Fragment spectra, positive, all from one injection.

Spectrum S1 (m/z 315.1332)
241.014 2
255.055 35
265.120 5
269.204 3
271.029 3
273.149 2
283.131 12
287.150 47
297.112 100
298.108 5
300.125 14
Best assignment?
Composition C17H19N2O4+; not identified further. This scan alone may not settle the call. Some main peaks are unassigned, so the spectrum may be mixed. Observed at 145 s.

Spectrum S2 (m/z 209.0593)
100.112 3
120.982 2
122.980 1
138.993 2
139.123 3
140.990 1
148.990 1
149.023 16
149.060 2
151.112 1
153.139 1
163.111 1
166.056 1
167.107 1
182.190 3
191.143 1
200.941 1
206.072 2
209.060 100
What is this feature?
No formula scored well. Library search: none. Observed at 224 s.

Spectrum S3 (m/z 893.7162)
293.253 29
319.229 24
611.554 100
612.611 22
613.568 87
614.568 18
623.594 22 C40H79O4+
637.553 56
638.576 10
639.592 9 C40H79O5+
833.642 6
Identity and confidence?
Best ion formula, uncertain: C55H98NaO7+. Observed at 1518 s.

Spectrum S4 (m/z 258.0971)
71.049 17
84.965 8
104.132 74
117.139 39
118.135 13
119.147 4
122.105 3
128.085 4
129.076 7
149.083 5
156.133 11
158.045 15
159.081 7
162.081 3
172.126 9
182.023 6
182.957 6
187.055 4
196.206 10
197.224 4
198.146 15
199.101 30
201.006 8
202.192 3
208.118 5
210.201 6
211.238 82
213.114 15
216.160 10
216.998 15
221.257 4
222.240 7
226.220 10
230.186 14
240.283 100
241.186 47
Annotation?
By mass alone: 71.049 C4H7O+. No formula scored well. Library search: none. Observed at 139 s.

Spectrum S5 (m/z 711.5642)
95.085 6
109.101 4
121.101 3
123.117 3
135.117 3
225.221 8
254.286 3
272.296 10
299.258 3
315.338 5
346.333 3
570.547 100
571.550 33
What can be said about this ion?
Mass differences fit C2H8NO4P to 570.547. By mass alone: 95.085 C7H11+. Tentative formulas, best first: C44H75N2O5+, score 0.09. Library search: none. Observed at 1181 s.

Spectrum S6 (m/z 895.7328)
95.085 1
293.209 14 C16H30NaO3+
294.212 2
319.224 12 C18H32NaO3+
320.228 2
321.240 3 C18H34NaO3+
577.518 1 C37H69O4+
591.498 2 C37H67O5+
597.485 1
599.500 1
603.534 1 C39H71O4+
613.480 26
614.483 7
615.497 2 C39H67O5+
617.516 1
625.515 1
639.496 11 C39H68NaO5+
640.499 4
641.518 1
895.736 100 C55H100NaO7+ precursor
Identity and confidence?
Best ion formula, uncertain: C55H100NaO7+. Observed at 1545 s.

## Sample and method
Sample origin: Homo sapiens
Acquired on: LTQ Velos ETD
Method: LC-MS/MS lipidomics, positive mode
Material: blood plasma
Clinical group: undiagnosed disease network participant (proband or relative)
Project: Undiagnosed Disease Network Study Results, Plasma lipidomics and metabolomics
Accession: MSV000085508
